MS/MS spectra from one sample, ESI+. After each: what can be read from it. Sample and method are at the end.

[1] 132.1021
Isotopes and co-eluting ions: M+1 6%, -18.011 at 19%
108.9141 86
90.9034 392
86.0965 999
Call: Tentatively Leucine, CC(C)CC(N)C(=O)O or a related isomer (C6H13NO2, [M+H]+). Eluted at 249 s. Energy setting: 57.
Peak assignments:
  86.0965 = C5H12N+
Structure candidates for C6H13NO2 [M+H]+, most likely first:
  Leucine, CC(C)CC(N)C(=O)O, p=0.56
  Isoleucine, CCC(C)C(N)C(=O)O, p=0.10
  not listed, p=0.34

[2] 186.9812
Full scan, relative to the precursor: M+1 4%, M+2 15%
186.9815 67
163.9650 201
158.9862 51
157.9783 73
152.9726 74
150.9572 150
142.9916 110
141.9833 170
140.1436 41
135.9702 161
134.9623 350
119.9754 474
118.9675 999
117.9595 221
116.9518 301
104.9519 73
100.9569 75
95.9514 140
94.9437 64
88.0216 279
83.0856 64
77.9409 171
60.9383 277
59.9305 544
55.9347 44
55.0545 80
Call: Reads as inorganic or metal-containing ion. Eluted at 257 s. Energy setting: 57.

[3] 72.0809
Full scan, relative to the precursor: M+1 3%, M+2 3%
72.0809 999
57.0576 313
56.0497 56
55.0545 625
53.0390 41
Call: Ion C4H10N+, likely [M+H]+ of C4H9N; structure open. Eluted at 232 s. Energy setting: 57.
Peak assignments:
  55.0545 = C4H7+
  56.0497 = C3H6N+
  72.0809 = C4H10N+ precursor
Structure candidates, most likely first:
  Pyrrolidine, C1CCNC1 as [M+H]+, p=0.24
  1-amino-2-methylpropan-2-ol, CC(C)(O)CN as [M+H-H2O]+, p=0.05
  not listed, p=0.71

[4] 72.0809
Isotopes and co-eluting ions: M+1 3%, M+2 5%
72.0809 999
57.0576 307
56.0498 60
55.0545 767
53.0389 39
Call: Ion C4H10N+, likely [M+H]+ of C4H9N; structure open. Eluted at 243 s. Energy setting: 57.
Peak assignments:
  55.0545 = C4H7+
  56.0498 = C3H6N+
  72.0809 = C4H10N+ precursor
Structure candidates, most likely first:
  Pyrrolidine, C1CCNC1 as [M+H]+, p=0.25
  1-amino-2-methylpropan-2-ol, CC(C)(O)CN as [M+H-H2O]+, p=0.05
  not listed, p=0.70

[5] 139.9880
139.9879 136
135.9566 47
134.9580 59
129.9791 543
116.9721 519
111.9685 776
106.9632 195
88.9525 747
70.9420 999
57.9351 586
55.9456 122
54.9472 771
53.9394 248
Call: Reads as inorganic or metal-containing ion. The spectrum may be mixed. Eluted at 266 s. Energy setting: 57.

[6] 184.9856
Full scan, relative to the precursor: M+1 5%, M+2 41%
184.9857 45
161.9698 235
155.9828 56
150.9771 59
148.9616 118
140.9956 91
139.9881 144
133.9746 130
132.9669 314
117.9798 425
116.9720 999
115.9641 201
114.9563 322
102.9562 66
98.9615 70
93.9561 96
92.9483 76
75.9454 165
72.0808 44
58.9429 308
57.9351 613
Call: Reads as inorganic or metal-containing ion. Eluted at 239 s. Energy setting: 57.

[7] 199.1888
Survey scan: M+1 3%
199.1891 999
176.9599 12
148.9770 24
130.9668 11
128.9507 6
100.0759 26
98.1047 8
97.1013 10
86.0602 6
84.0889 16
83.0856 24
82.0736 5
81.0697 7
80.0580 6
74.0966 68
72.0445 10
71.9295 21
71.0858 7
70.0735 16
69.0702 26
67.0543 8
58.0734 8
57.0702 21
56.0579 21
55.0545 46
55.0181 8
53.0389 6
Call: Fragments with one fitting formula: 74.0966 C4H12N+. Eluted at 235 s. Energy setting: 57.

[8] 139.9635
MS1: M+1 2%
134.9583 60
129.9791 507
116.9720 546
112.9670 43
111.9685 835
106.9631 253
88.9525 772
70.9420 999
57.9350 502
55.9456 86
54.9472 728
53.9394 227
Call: Reads as inorganic or metal-containing ion. Eluted at 264 s. Energy setting: 57.

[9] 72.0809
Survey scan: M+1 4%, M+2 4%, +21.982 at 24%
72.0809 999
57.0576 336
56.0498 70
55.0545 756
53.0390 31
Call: Ion C4H10N+, likely [M+H]+ of C4H9N; structure open. Eluted at 265 s. Energy setting: 57.
Peak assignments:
  55.0545 = C4H7+
  56.0498 = C3H6N+
  72.0809 = C4H10N+ precursor
Structure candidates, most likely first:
  Pyrrolidine, C1CCNC1 as [M+H]+, p=0.25
  1-amino-2-methylpropan-2-ol, CC(C)(O)CN as [M+H-H2O]+, p=0.05
  not listed, p=0.70

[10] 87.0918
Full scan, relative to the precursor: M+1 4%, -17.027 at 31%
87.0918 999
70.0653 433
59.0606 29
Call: Ion C4H11N2+, likely [M+H]+ of C4H10N2; structure open. Eluted at 258 s. Energy setting: 57.
Peak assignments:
  59.0606 = C2H7N2+
  70.0653 = C4H8N+
  87.0918 = C4H11N2+ precursor

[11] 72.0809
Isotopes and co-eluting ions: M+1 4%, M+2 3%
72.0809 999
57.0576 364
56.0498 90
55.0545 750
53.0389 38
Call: Ion C4H10N+, likely [M+H]+ of C4H9N; structure open. Eluted at 237 s. Energy setting: 57.
Peak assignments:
  55.0545 = C4H7+
  56.0498 = C3H6N+
  72.0809 = C4H10N+ precursor
Structure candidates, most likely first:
  Pyrrolidine, C1CCNC1 as [M+H]+, p=0.24
  1-amino-2-methylpropan-2-ol, CC(C)(O)CN as [M+H-H2O]+, p=0.05
  not listed, p=0.71

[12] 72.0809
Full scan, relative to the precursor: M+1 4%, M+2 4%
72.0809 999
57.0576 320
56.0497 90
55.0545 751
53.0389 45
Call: Ion C4H10N+, likely [M+H]+ of C4H9N; structure open. Eluted at 249 s. Energy setting: 57.
Peak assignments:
  55.0545 = C4H7+
  56.0497 = C3H6N+
  72.0809 = C4H10N+ precursor
Structure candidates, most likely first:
  Pyrrolidine, C1CCNC1 as [M+H]+, p=0.24
  1-amino-2-methylpropan-2-ol, CC(C)(O)CN as [M+H-H2O]+, p=0.05
  not listed, p=0.71

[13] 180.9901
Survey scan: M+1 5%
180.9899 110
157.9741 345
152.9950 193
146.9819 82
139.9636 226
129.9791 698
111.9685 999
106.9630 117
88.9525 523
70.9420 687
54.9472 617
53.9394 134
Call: Reads as inorganic or metal-containing ion. Eluted at 270 s. Energy setting: 57.

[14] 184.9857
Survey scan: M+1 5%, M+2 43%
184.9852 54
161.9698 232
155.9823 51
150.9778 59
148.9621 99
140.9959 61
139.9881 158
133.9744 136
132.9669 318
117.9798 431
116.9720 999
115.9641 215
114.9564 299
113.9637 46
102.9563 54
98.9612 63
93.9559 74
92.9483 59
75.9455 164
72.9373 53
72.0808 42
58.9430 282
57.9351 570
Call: Reads as inorganic or metal-containing ion. Eluted at 271 s. Energy setting: 57.

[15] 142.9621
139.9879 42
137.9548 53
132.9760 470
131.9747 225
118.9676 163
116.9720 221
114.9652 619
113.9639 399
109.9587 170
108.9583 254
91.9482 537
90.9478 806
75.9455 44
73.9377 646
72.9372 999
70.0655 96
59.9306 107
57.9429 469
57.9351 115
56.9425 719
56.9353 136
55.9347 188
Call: Reads as inorganic or metal-containing ion. The spectrum may be mixed. Eluted at 268 s. Energy setting: 57.

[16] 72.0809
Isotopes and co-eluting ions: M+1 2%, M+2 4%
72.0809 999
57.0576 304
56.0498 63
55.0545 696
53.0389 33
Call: Ion C4H10N+, likely [M+H]+ of C4H9N; structure open. Eluted at 256 s. Energy setting: 57.
Peak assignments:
  55.0545 = C4H7+
  56.0498 = C3H6N+
  72.0809 = C4H10N+ precursor
Structure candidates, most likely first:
  Pyrrolidine, C1CCNC1 as [M+H]+, p=0.25
  1-amino-2-methylpropan-2-ol, CC(C)(O)CN as [M+H-H2O]+, p=0.05
  not listed, p=0.70

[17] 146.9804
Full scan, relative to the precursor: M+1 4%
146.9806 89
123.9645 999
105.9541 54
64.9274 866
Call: Reads as inorganic or metal-containing ion. Eluted at 274 s. Energy setting: 57.

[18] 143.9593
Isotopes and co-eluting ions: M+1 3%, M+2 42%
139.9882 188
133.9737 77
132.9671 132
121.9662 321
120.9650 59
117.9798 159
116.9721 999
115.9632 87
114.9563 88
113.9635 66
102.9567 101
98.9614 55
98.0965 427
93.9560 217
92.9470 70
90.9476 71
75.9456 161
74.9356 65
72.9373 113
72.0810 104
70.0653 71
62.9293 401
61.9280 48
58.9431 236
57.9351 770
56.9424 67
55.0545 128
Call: Reads as inorganic or metal-containing ion. Eluted at 254 s. Energy setting: 57.

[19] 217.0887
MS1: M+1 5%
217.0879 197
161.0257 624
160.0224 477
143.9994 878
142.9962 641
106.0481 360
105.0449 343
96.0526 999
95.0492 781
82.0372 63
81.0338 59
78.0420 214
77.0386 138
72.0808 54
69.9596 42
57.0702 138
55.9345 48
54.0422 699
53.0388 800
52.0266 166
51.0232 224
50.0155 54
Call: Likely magnesium adduct ion: MgC4H16N3O4Na+. Eluted at 255 s. Energy setting: 57.

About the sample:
Species named by the depositors: Eggerthella lenta
Acquired on: Thermo Q Exactive HF hybrid Orbitrap
Sample: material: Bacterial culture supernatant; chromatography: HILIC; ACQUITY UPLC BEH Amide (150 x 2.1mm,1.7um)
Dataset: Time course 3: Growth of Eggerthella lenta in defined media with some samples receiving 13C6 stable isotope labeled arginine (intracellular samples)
